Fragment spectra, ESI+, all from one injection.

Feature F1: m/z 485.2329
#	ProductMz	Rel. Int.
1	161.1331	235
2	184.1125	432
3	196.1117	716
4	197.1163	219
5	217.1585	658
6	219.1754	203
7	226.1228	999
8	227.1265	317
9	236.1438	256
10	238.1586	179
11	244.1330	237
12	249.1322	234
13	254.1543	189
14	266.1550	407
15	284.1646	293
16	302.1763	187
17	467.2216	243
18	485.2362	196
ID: Precursor loses H2O to 467.2216. Low-mass fragments fit 161.1331 C12H17+. No formula scored well. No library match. Observed at 3.8 min.

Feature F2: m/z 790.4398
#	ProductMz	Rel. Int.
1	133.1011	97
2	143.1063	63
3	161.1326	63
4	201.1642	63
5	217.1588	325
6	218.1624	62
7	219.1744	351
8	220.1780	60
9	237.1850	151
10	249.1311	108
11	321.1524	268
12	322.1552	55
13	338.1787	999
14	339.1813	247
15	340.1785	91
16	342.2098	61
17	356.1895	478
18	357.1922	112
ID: Low-mass fragments fit 161.1326 C12H17+, 143.1063 C8H15O2+, 133.1011 C10H13+. No formula scored well. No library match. Observed at 3.6 min.

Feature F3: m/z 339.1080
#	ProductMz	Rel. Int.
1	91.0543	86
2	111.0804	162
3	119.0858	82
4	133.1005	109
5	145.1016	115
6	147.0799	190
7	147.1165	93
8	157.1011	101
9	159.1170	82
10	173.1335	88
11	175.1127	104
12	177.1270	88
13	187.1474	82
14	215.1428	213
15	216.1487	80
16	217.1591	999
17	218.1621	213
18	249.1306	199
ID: Ion formula C16H19O8+; adduct and structure open. A better scan would help confirm this. Some main peaks are unassigned, so the spectrum may be mixed. Observed at 3.6 min.

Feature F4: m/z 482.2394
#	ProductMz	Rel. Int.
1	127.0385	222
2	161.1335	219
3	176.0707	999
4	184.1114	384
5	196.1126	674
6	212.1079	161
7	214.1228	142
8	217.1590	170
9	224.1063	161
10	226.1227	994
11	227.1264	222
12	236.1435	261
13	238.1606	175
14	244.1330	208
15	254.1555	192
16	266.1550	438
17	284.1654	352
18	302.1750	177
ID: Precursor loses C6H12O6 to 302.1750. No formula scored well. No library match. Observed at 3.9 min.

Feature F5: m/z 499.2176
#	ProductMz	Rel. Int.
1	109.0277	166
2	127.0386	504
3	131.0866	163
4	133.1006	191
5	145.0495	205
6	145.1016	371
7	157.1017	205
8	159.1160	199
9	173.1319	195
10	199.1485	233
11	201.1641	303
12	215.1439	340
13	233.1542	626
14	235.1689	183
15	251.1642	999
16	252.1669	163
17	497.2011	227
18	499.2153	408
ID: C24H35O11+; most likely C24H34O11 as [M+H]+. No structure assigned. Observed at 3.9 min.
Peak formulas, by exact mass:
- 109.0277 C6H5O2+
- 127.0386 C6H7O3+
- 133.1006 C10H13+
- 145.0495 C6H9O4+
- 145.1016 C11H13+
- 157.1017 C12H13+
- 159.1160 C12H15+
- 173.1319 C13H17+
- 199.1485 C15H19+
- 201.1641 C15H21+
- 215.1439 C15H19O+
- 233.1542 C15H21O2+
- 235.1689 C15H23O2+
- 251.1642 C15H23O3+
- 499.2153 precursor

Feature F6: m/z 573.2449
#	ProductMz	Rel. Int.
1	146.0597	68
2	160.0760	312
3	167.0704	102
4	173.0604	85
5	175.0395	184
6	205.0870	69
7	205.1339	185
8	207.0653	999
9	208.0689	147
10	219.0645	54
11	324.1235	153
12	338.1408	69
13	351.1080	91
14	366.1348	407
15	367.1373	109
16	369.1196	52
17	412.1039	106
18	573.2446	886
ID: C29H37N2O10+; most likely C29H36N2O10 as [M+H]+. No structure assigned. Observed at 3.8 min.
Peak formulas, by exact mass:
- 146.0597 C9H8NO+
- 160.0760 C10H10NO+
- 167.0704 C9H11O3+
- 173.0604 C11H9O2+
- 175.0395 C10H7O3+
- 205.1339 C12H17N2O+
- 207.0653 C11H11O4+
- 219.0645 C12H11O4+
- 324.1235 C19H18NO4+
- 351.1080 C17H19O8+
- 366.1348 C21H20NO5+
- 412.1039 C21H18NO8+
- 573.2446 precursor

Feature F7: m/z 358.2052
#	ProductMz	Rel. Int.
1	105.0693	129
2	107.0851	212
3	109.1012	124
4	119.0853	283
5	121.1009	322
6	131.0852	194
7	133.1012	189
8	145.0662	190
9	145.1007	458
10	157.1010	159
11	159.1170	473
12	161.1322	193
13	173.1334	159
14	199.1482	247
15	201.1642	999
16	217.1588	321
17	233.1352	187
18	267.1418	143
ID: C18H32NO4S+; most likely C18H31NO4S as [M+H]+. No structure assigned. Observed at 3.5 min.
Peak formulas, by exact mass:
- 105.0693 C8H9+
- 107.0851 C8H11+
- 109.1012 C8H13+
- 119.0853 C9H11+
- 121.1009 C9H13+
- 131.0852 C10H11+
- 133.1012 C10H13+
- 145.1007 C11H13+
- 157.1010 C12H13+
- 159.1170 C12H15+
- 161.1322 C12H17+
- 173.1334 C13H17+
- 199.1482 C15H19+
- 201.1642 C15H21+
- 217.1588 C15H21O+
- 233.1352 C15H21S+
- 267.1418 C15H23O2S+ (C3H9NO2 lost)

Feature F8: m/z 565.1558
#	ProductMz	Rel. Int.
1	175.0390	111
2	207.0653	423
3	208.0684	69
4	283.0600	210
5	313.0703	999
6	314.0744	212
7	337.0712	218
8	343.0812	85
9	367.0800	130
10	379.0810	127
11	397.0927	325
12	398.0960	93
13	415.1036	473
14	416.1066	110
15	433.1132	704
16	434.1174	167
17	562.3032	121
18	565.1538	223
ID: Tentatively O=c1cc(-c2ccc(O)cc2)oc2c(C3OC(CO)C(O)C(O)C3OC3OC(CO)C(O)C3O)c(O)cc(O)c12 or a related isomer (C26H28O14, [M+H]+). Class: Flavonoids. Observed at 3.7 min.
Peak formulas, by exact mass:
- 175.0390 C10H7O3+
- 207.0653 C11H11O4+
- 283.0600 C16H11O5+
- 313.0703 C17H13O6+
- 337.0712 C19H13O6+
- 343.0812 C18H15O7+
- 367.0800 C20H15O7+
- 397.0927 C21H17O8+
- 415.1036 C21H19O9+
- 433.1132 C21H21O10+
- 565.1538 precursor
Candidates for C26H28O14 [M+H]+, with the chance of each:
- 10% Isovitexin 2''-O-arabinoside, O=c1cc(-c2ccc(O)cc2)oc2cc(O)c(C3OC(CO)C(O)C(O)C3OC3OCC(O)C(O)C3O)c(O)c12
- 6% O=c1cc(-c2ccc(O)cc2)oc2c(C3OC(CO)C(O)C(O)C3OC3OCC(O)C(O)C3O)c(O)cc(O)c12
- 4% O=c1cc(-c2ccc(O)cc2)oc2c(C3OC(CO)C(O)C(O)C3OC3OC(CO)C(O)C3O)c(O)cc(O)c12
- 80% other

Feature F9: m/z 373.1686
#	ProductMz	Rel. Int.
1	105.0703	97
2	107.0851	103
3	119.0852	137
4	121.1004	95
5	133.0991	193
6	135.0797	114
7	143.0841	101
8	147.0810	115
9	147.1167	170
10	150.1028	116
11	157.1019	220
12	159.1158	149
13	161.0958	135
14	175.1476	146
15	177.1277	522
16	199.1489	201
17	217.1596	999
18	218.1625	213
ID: Low-mass fragments fit 150.1028 C8H12N3+, 147.1167 C11H15+, 119.0852 C9H11+, 107.0851 C8H11+, 105.0703 C8H9+. Formula candidates: C20H26N2O3P+, score 0.18. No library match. Observed at 3.6 min.

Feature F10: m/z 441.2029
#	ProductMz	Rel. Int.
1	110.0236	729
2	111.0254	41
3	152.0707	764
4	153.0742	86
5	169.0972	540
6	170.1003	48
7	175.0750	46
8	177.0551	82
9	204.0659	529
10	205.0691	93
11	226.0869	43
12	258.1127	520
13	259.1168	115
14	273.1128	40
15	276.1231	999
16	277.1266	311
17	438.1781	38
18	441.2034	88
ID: Best ion formula, uncertain: C24H29N2O6+. Observed at 3.5 min.
Peak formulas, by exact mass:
- 110.0236 C5H4NO2+
- 152.0707 C8H10NO2+
- 169.0972 C8H13N2O2+
- 175.0750 C11H11O2+
- 177.0551 C10H9O3+
- 204.0659 C11H10NO3+
- 226.0869 C14H12NO2+
- 258.1127 C15H16NO3+
- 276.1231 C15H18NO4+
- 441.2034 precursor

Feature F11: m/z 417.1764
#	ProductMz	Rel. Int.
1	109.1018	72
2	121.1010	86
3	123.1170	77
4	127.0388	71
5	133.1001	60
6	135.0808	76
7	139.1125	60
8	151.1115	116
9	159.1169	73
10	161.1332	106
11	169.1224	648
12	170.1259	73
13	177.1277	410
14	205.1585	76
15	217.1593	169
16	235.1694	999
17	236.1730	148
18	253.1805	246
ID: Formula candidates: C19H29O10+, score 0.88. If right, neutral C19H28O10, [M+H]+. Assuming C19H29O10+: main product ions: 253.1805 C15H25O3+, 235.1694 C15H23O2+, 217.1593 C15H21O+, 205.1585 C14H21O+, 177.1277 C12H17O+, 169.1224 C10H17O2+, 161.1332 C12H17+, 159.1169 C12H15+, 151.1115 C10H15O+, 139.1125 C9H15O+, 135.0808 C9H11O+, 133.1001 C10H13+, 127.0388 C6H7O3+, 123.1170 C9H15+, 121.1010 C9H13+, 109.1018 C8H13+. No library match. Observed at 3.8 min.

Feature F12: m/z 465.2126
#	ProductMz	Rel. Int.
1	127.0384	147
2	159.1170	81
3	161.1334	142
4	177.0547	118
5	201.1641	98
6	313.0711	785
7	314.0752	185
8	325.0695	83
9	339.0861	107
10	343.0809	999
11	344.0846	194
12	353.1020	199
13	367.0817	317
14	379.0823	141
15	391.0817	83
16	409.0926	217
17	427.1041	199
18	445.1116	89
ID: Low-mass fragments fit 159.1170 C12H15+. No formula scored well. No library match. Observed at 3.9 min.

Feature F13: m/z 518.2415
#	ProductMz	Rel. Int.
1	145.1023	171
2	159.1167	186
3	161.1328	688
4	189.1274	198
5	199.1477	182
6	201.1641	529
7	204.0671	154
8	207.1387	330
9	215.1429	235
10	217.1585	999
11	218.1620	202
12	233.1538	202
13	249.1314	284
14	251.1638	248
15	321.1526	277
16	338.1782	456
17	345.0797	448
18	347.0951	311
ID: Precursor loses C6H12O6 to 338.1782. Low-mass fragments fit 161.1328 C12H17+, 159.1167 C12H15+. No formula scored well. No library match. Observed at 3.5 min.

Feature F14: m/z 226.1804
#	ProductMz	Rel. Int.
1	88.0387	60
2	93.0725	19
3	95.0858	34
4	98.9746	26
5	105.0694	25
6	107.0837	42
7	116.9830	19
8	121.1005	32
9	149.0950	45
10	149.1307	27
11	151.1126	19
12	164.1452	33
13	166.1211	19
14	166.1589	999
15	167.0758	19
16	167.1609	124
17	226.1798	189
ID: Best ion formula, uncertain: C13H24NO2+. This spectrum alone may not be enough to confirm it. Observed at 4.0 min.
Peak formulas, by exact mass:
- 88.0387 C3H6NO2+
- 166.1589 C11H20N+ (C2H4O2 lost)
- 226.1798 precursor

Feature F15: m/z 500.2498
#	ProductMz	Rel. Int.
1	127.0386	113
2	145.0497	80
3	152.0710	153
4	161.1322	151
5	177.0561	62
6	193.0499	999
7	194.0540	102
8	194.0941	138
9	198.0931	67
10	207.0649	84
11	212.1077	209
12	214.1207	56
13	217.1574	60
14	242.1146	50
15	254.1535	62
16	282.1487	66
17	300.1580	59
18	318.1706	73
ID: Best ion formula, uncertain: C24H38NO10+. Observed at 3.5 min.
Peak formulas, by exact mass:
- 127.0386 C6H7O3+
- 145.0497 C6H9O4+
- 152.0710 C8H10NO2+
- 161.1322 C12H17+
- 193.0499 C10H9O4+
- 194.0941 C11H14O3+•
- 207.0649 C11H11O4+
- 212.1077 C14H14NO+
- 254.1535 C17H20NO+
- 318.1706 C18H24NO4+

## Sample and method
Source given for the study: food metagenome
MS platform: maXis
Run details: extract: ethanol; method: dilution 1x
Dataset: GFOP - Food - Plate16 fruit/veg
Tags: Global FoodOmics, GFOP, food, fruit, vegetable, metabolome
Accession: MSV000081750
